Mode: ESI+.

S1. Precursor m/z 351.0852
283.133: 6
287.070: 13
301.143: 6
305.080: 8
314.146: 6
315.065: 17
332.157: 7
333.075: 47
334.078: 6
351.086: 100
C20H15O6+; most likely C20H14O6 as [M+H]+. No structure assigned. Estimated probability 0.87. RT = 4.2 min.
Peaks:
- 287.070 C19H11O3+ (CH2O2 + H2O lost)
- 305.080 C19H13O4+ (CH2O2 lost)
- 315.065 C20H11O4+ (2 H2O lost)
- 333.075 C20H13O5+ (H2O lost)
- 351.086 C20H15O6+ (precursor)
Structure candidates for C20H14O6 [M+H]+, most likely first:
- Stemphyltoxin II, O=C1CCC2(O)c3c(ccc(O)c31)-c1ccc(O)c3c1C2C1OC1C3=O 10%
- O=C1C=Cc2c3c4c(c(O)ccc4c4ccc(O)c1c24)C(O)C(O)C3O 9%
- Alteichin, O=C1CC(O)C2c3c(ccc(O)c31)-c1ccc(O)c3c1C2(O)C=CC3=O 4%
- not listed 77%

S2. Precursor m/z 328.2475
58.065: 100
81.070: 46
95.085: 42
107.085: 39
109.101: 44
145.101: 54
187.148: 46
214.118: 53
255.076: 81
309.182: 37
Ion formula probably C18H34NO4+. Estimated probability 0.81. RT = 4.3 min.
Peaks:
- 58.065 C3H8N+
- 81.070 C6H9+
- 95.085 C7H11+
- 107.085 C8H11+
- 109.101 C8H13+
- 145.101 C11H13+

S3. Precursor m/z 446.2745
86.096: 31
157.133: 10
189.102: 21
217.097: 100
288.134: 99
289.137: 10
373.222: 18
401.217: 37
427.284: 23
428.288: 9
Ion formula probably C22H40NO8+. A better scan would help confirm this. Some main peaks are unassigned, so the spectrum may be mixed. RT = 4.3 min

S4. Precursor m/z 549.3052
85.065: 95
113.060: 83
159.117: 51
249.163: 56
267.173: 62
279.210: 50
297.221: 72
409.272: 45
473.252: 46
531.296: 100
C30H45O9+; most likely C30H44O9 as [M+H]+. No structure assigned. Class: Steroids and steroid derivatives. Estimated probability 0.87. RT = 4.1 min.
Peaks:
- 85.065 C5H9O+
- 113.060 C6H9O2+
- 159.117 C12H15+
- 249.163 C19H21+
- 267.173 C19H23O+
- 279.210 C21H27+
- 297.221 C21H29O+
- 409.272 C27H37O3+
- 473.252 C27H37O7+ (C3H8O2 lost)
- 531.296 C30H43O8+ (H2O lost)

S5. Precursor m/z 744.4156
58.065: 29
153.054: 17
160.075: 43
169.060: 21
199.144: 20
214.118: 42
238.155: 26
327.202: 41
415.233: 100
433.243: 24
Small ions: 169.060 C7H9N2O3+, 153.054 C8H9O3+, 58.065 C3H8N+. RT = 4.2 min

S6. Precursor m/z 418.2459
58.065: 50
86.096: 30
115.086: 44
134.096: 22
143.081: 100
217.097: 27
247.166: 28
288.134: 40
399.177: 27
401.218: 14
C21H32N5O4+; most likely C21H28N4O4 as [M+NH4]+. No structure assigned. Estimated probability 0.75. RT = 4.3 min.
Peaks:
- 58.065 C3H8N+
- 86.096 C5H12N+
- 115.086 C5H11N2O+
- 134.096 C9H12N+
- 143.081 C6H11N2O2+
- 217.097 C12H13N2O2+
- 288.134 C15H18N3O3+
- 401.218 C21H29N4O4+ (NH3 lost)

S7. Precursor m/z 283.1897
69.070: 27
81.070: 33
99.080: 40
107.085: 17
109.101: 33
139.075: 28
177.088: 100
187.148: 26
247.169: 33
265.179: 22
C16H27O4+; most likely C16H26O4 as [M+H]+. No structure assigned. Estimated probability 0.79. RT = 4.3 min.
Peaks:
- 69.070 C5H9+
- 81.070 C6H9+
- 99.080 C6H11O+
- 107.085 C8H11+
- 109.101 C8H13+
- 139.075 C8H11O2+
- 187.148 C14H19+ (C2H8O4 lost)
- 247.169 C16H23O2+ (2 H2O lost)
- 265.179 C16H25O3+ (H2O lost)

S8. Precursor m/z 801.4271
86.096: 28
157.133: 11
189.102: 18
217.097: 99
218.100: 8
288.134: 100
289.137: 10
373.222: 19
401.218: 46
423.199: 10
Ion formula probably C42H57N8O8+. This ion alone may not settle the call. Estimated probability 0.68. RT = 4.3 min.
Peaks:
- 86.096 C5H12N+
- 157.133 C8H17N2O+
- 189.102 C11H13N2O+
- 217.097 C12H13N2O2+
- 288.134 C15H18N3O3+

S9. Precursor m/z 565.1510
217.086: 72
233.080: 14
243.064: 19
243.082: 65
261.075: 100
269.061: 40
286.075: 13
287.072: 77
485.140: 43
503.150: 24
Unassigned. RT = 4.3 min

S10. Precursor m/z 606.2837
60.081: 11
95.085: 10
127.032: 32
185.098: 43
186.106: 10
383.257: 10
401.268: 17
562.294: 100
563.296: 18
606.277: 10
Mass differences fit CO2 to 562.294. Small ions: 95.085 C7H11+, 60.081 C3H10N+. Formula candidates: C30H44N3O8S+ (score 0.13, explains 94%). RT = 4.1 min

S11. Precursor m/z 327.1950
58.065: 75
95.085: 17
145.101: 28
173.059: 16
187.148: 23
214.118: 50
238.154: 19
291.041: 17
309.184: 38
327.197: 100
Mass differences fit H2O to 309.184. Small ions: 145.101 C11H13+, 95.085 C7H11+, 58.065 C3H8N+. RT = 4.3 min

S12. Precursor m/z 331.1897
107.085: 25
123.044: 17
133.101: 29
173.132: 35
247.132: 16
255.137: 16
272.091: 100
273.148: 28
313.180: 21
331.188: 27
Mass differences fit H2O to 313.180. Small ions: 173.132 C13H17+, 133.101 C10H13+, 123.044 C7H7O2+, 107.085 C8H11+. RT = 4.3 min

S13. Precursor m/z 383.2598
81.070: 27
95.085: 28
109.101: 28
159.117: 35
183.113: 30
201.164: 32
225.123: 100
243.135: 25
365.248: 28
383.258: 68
Small ions: 159.117 C12H15+, 109.101 C8H13+, 95.085 C7H11+, 81.070 C6H9+. RT = 4.2 min

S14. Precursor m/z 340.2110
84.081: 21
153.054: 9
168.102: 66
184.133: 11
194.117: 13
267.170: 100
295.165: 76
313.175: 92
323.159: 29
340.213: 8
Composition C18H30NO5+; not identified further. A better scan would help confirm this. Some main peaks are unassigned, so the spectrum may be mixed. RT = 4.2 min

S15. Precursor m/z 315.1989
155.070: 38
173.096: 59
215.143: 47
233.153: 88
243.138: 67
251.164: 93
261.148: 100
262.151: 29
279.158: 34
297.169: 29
C16H28NO5+; most likely C16H24O5 as [M+NH4]+. No structure assigned. The selected precursor is its M+1 isotope peak. Estimated probability 0.88. RT = 4.3 min

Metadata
Organism: Alternaria
Instrument: Q Exactive
Extract: ethyl acetate
Time: 3 weeks
Method: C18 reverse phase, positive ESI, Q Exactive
Material: fungal culture extract
Study: Chemical and Genetic Fungal Diversity
